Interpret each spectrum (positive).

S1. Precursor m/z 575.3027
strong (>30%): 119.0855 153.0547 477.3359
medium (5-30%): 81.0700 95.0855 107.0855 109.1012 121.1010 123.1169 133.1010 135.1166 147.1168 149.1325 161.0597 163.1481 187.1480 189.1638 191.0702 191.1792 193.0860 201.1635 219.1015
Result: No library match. Candidate ion formulas, none certain: C32H47O7S+, score 0.59. The first would be C32H46O7S as [M+H]+. If C32H47O7S+: main product ions: 477.3359 C32H45O3+, 219.1015 C13H15O3+, 201.1635 C15H21+, 193.0860 C11H13O3+, 191.1792 C14H23+, 191.0702 C11H11O3+, 189.1638 C14H21+, 187.1480 C14H19+, 163.1481 C12H19+, 161.0597 C10H9O2+, 153.0547 C8H9O3+, 149.1325 C11H17+, 147.1168 C11H15+, 135.1166 C10H15+, 133.1010 C10H13+, 123.1169 C9H15+, 121.1010 C9H13+, 119.0855 C9H11+, 109.1012 C8H13+, 107.0855 C8H11+, 95.0855 C7H11+, 81.0700 C6H9+. RT = 237 s

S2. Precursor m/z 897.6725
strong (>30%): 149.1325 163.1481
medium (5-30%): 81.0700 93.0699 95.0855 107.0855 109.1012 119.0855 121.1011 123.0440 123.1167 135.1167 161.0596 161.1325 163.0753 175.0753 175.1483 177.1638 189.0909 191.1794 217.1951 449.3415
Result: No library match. Formula: undetermined. Fragments with one fitting formula: 163.1481 C12H19+, 161.1325 C12H17+, 149.1325 C11H17+, 135.1167 C10H15+, 123.1167 C9H15+, 123.0440 C7H7O2+, 121.1011 C9H13+, 119.0855 C9H11+, 109.1012 C8H13+, 107.0855 C8H11+, 95.0855 C7H11+, 93.0699 C7H9+, 81.0700 C6H9+. RT = 239 s

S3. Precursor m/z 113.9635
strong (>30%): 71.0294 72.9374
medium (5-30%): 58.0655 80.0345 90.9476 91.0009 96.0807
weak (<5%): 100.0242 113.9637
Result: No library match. Formula: undetermined. RT = 233 s

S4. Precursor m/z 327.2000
strong (>30%): 89.0597 [C4H9O2+ (*CCOCCO)] 133.0858 [C6H13O3+ (*CCOCCOCCO)]
medium (5-30%): 73.0286 [C3H5O2+] 87.0440 [C4H7O2+] 177.1124 [C8H17O4+ (*CCOCCOCCOCCO)] 283.1747 [C12H27O7+ loss of C2H4O]
Result: Likely heptaethylene glycol, OCCOCCOCCOCCOCCOCCOCCO (C14H30O8, [M+H]+). RT = 232 s.
Possible structures for C14H30O8 [M+H]+ (probability): heptaethylene glycol, OCCOCCOCCOCCOCCOCCOCCO (0.74); something else (0.26)

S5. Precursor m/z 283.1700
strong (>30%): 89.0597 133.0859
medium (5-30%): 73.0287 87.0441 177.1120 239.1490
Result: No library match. Formula: undetermined. Fragments with one fitting formula: 133.0859 C6H13O3+, 89.0597 C4H9O2+, 87.0441 C4H7O2+, 73.0287 C3H5O2+. Often a marker: 133.0859 (polyethylene glycol unit), 89.0597 (polyethylene glycol unit); isomers are possible. RT = 225 s

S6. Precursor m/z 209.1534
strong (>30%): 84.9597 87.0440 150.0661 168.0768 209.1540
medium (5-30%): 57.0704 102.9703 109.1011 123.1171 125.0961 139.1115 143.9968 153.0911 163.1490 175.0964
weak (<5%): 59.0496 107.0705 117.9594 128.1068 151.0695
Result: Ion formula C13H21O2+; adduct and structure open. A better scan would help confirm this. RT = 236 s

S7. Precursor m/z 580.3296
strong (>30%): 81.0700 [C6H9+] 95.0855 [C7H11+] 109.1012 [C8H13+] 123.0440 [C7H7O2+] 123.1168 [C9H15+] 137.1324 [C10H17+] 161.0597 [C10H9O2+] 163.0753 [C10H11O2+] 177.1638 [C13H21+] 189.0909 [C12H13O2+] 447.3249 465.3362
medium (5-30%): 119.0854 [C9H11+] 121.1011 [C9H13+] 135.1167 [C10H15+] 149.0598 [C9H9O2+] 163.1481 [C12H19+] 175.0754 [C11H11O2+] 189.1637 [C14H21+] 191.1794 [C14H23+] 203.1066 [C13H15O2+] 235.2057 [C16H27O+]
Result: Best ion formula, uncertain: C31H50NO7S+. Another ion of the same compound would help confirm this. RT = 229 s

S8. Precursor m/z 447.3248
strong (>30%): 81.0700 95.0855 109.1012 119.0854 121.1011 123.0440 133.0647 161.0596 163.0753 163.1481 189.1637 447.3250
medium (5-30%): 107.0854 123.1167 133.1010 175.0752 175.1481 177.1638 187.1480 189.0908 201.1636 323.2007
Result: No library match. Candidate ion formulas, none certain: C31H43O2+, score 0.85. If C31H43O2+: fragments: 323.2007 C22H27O2+, 201.1636 C15H21+, 189.1637 C14H21+, 189.0908 C12H13O2+, 187.1480 C14H19+, 177.1638 C13H21+, 175.1481 C13H19+, 175.0752 C11H11O2+, 163.1481 C12H19+, 163.0753 C10H11O2+, 161.0596 C10H9O2+, 133.1010 C10H13+, 133.0647 C9H9O+, 123.1167 C9H15+, 123.0440 C7H7O2+, 121.1011 C9H13+, 119.0854 C9H11+, 109.1012 C8H13+, 107.0854 C8H11+, 95.0855 C7H11+, 81.0700 C6H9+. RT = 229 s

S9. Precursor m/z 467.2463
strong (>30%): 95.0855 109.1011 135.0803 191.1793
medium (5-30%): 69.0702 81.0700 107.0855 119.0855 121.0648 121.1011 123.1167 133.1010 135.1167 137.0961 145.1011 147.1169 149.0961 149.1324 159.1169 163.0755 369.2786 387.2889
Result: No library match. Candidate ion formulas, none certain: C25H39O6S+, score 0.64; C21H39O11+, score 0.18. The first would be C25H38O6S as [M+H]+. If C25H39O6S+: fragments: 387.2889 C25H39O3+, 369.2786 C25H37O2+, 191.1793 C14H23+, 163.0755 C10H11O2+, 159.1169 C12H15+, 149.1324 C11H17+, 149.0961 C10H13O+, 147.1169 C11H15+, 145.1011 C11H13+, 137.0961 C9H13O+, 135.1167 C10H15+, 135.0803 C9H11O+, 133.1010 C10H13+, 123.1167 C9H15+, 121.1011 C9H13+, 121.0648 C8H9O+, 119.0855 C9H11+, 109.1011 C8H13+, 107.0855 C8H11+, 95.0855 C7H11+, 81.0700 C6H9+, 69.0702 C5H9+. Mass differences fit SO3 to 387.2889. RT = 235 s

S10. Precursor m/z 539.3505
strong (>30%): 459.3942 [C29H51N2O2+ loss of SO3]
medium (5-30%): 424.3587 [C26H50NOS+ loss of C3HNO4] 441.3837 [C29H49N2O+ loss of H2O4S] 442.3701 [C29H48NO2+ loss of H3NO3S] 460.3980
weak (<5%): 191.1791 [C14H23+]
Result: Ion C29H51N2O5S+, likely [M+H]+ of C29H50N2O5S; structure open. RT = 227 s

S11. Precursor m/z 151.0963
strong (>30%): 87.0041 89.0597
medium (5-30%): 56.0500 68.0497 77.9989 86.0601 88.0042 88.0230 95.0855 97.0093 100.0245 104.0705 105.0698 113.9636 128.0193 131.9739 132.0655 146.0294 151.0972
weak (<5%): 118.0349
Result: [M+H]+ of C6H14O4; best candidate, uncertain: Triethylene glycol, OCCOCCOCCO. Some main peaks are unassigned, so the spectrum may be mixed. RT = 227 s

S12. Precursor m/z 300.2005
strong (>30%): 89.0597 [C4H9O2+ (*CCOCCO)] 133.0859 [C6H13O3+ (*CCOCCOCCO)] 283.1743 [C12H27O7+ loss of NH3]
medium (5-30%): 69.0338 [C4H5O+] 83.0493 [C5H7O+] 87.0442 [C4H7O2+] 107.0854 [C8H11+ loss of C4H19NO7] 129.0544 [C6H9O3+ loss of C6H21NO4] 135.0801 [C9H11O+ loss of C3H19NO6] 177.1122
weak (<5%): 147.0652 [C6H11O4+ loss of C6H19NO3]
Result: Likely Hexaethylene glycol, OCCOCCOCCOCCOCCOCCO (C12H26O7, [M+NH4]+). RT = 232 s.
Possible structures for C12H26O7 [M+NH4]+ (probability): Hexaethylene glycol, OCCOCCOCCOCCOCCOCCO (0.90); something else (0.10)

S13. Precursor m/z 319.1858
strong (>30%): 55.0547 [C4H7+] 56.0499 [C3H6N+] 83.0493 [C5H7O+] 84.0445 [C4H6NO+] 86.0601 [C4H8NO+] 122.1090 123.1168 [C9H15+ loss of C5H12N2O6] 125.0961 [C8H13O+ loss of C6H14N2O5] 170.1176 [C9H16NO2+ loss of C5H11NO4]
medium (5-30%): 56.0625 81.0700 [C6H9+] 82.0778 83.0857 [C6H11+] 85.0648 [C5H9O+] 97.1012 [C7H13+] 107.0855 [C8H11+] 112.0882 115.0390 [C5H7O3+] 139.1116 [C9H15O+ loss of C5H12N2O5] 140.1195
weak (<5%): 95.0856 [C7H11+] 114.0549 [C5H8NO2+]
Result: Ion C14H27N2O6+, likely [M+NH4]+ of C14H23NO6; structure open. Another ion of the same compound would help confirm this. RT = 235 s

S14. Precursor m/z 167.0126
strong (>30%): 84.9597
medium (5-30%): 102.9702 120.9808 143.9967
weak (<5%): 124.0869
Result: Reads as inorganic or metal-containing ion. RT = 224 s

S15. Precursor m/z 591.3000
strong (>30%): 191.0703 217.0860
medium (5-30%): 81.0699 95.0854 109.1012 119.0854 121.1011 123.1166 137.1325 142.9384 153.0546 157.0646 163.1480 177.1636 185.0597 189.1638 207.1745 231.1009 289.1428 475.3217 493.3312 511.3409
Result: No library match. Candidate ion formulas, none certain: C28H47O13+, score 0.63; C32H49O6P2+, score 0.15. The first would be C28H46O13 as [M+H]+. If C28H47O13+: main product ions: 289.1428 C17H21O4+, 231.1009 C14H15O3+, 217.0860 C13H13O3+, 207.1745 C14H23O+, 191.0703 C11H11O3+, 189.1638 C14H21+, 185.0597 C12H9O2+, 177.1636 C13H21+, 163.1480 C12H19+, 157.0646 C11H9O+, 153.0546 C8H9O3+, 137.1325 C10H17+, 123.1166 C9H15+, 121.1011 C9H13+, 119.0854 C9H11+, 109.1012 C8H13+, 95.0854 C7H11+, 81.0699 C6H9+. RT = 238 s

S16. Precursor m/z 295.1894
strong (>30%): 57.0703 [C4H9+] 85.0284 [C4H5O2+] 101.0231 [C4H5O3+ loss of C13H22O] 133.0646 [C9H9O+ loss of C8H18O3] 193.1227 [C12H17O2+ loss of C5H10O2] 221.1173 [C13H17O3+ loss of C4H10O]
medium (5-30%): 73.0286 [C3H5O2+] 83.0856 [C6H11+] 84.9595 87.0439 [C4H7O2+] 89.0598 121.1009 [C9H13+ loss of C8H14O4] 133.1013 [C10H13+ loss of C7H14O4] 139.1116 [C9H15O+ loss of C8H12O3] 161.0959 [C11H13O+ loss of C6H14O3] 165.0547 [C9H9O3+ loss of C8H18O] 175.1121 [C12H15O+ loss of C5H12O3] 203.1061 239.1278 [C13H19O4+ loss of C4H8] 295.1899 [precursor]
weak (<5%): 69.0337 [C4H5O+] 195.1743 [C13H23O+ loss of C4H4O3]
Result: Ion C17H27O4+, likely [M+H]+ of C17H26O4; structure open. RT = 231 s

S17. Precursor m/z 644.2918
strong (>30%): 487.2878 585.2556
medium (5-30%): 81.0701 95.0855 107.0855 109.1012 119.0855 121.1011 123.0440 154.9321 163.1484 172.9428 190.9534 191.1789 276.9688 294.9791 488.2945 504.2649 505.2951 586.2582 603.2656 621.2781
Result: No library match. Formula: undetermined. Fragments with one fitting formula: 163.1484 C12H19+, 123.0440 C7H7O2+, 121.1011 C9H13+, 119.0855 C9H11+, 109.1012 C8H13+, 107.0855 C8H11+, 95.0855 C7H11+, 81.0701 C6H9+. RT = 239 s

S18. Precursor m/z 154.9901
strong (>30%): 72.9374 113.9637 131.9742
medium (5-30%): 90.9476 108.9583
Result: Reads as inorganic or metal-containing ion. RT = 230 s

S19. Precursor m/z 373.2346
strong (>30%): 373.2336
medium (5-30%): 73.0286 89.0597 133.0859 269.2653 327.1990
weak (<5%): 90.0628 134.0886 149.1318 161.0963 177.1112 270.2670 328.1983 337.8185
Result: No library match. Formula: undetermined. Fragments with one fitting formula: 149.1318 C11H17+, 133.0859 C6H13O3+, 89.0597 C4H9O2+, 73.0286 C3H5O2+. Often a marker: 133.0859 (polyethylene glycol unit), 89.0597 (polyethylene glycol unit); isomers are possible. RT = 230 s

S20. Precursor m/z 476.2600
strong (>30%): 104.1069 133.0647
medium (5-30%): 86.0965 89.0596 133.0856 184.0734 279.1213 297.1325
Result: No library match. Candidate ion formulas, none certain: C24H39NNaO7+, score 0.10. Fragments with one fitting formula: 104.1069 C5H14NO+, 89.0596 C4H9O2+, 86.0965 C5H12N+. Often a marker: 104.1069 (choline), 89.0596 (polyethylene glycol unit); isomers are possible. RT = 228 s

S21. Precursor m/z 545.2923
strong (>30%): 81.0700 [C6H9+] 95.0855 [C7H11+] 109.1011 [C8H13+] 119.0855 [C9H11+] 123.0440 [C7H7O2+] 133.1011 [C10H13+] 161.0597 [C10H9O2+] 163.0753 [C10H11O2+] 189.0909 [C12H13O2+] 189.1637 [C14H21+] 447.3250 [C31H43O2+ loss of H2O4S]
medium (5-30%): 107.0855 [C8H11+] 121.1011 [C9H13+] 123.1167 [C9H15+] 135.1167 [C10H15+] 147.1167 [C11H15+] 149.0597 [C9H9O2+] 161.1323 [C12H17+] 163.1481 [C12H19+] 191.1792 [C14H23+] 203.1794 [C15H23+] 243.1377 [C16H19O2+]
Result: Best ion formula, uncertain: C31H45O6S+. Another ion of the same compound would help confirm this. RT = 231 s

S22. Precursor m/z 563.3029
strong (>30%): 81.0700 [C6H9+] 95.0855 [C7H11+] 109.1011 [C8H13+] 119.0854 [C9H11+] 123.0440 [C7H7O2+] 123.1167 [C9H15+] 137.1324 [C10H17+] 161.0597 [C10H9O2+] 163.0753 [C10H11O2+] 163.1481 [C12H19+] 189.0908 [C12H13O2+] 191.1793 [C14H23+]
medium (5-30%): 107.0855 [C8H11+] 121.1012 [C9H13+] 135.1166 [C10H15+] 149.0596 [C9H9O2+] 149.1326 [C11H17+] 175.0752 [C11H11O2+] 177.1638 [C13H21+] 189.1638 [C14H21+] 203.1066 [C13H15O2+] 465.3309
Result: Ion C31H47O7S+, likely [M+H]+ of C31H46O7S; structure open. RT = 236 s

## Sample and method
Source given for the study: environmental samples
MS platform: Q Exactive
Preparation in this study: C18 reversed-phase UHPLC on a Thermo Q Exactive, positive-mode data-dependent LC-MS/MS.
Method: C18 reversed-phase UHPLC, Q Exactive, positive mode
Dataset: EMP 500 Metabolomics
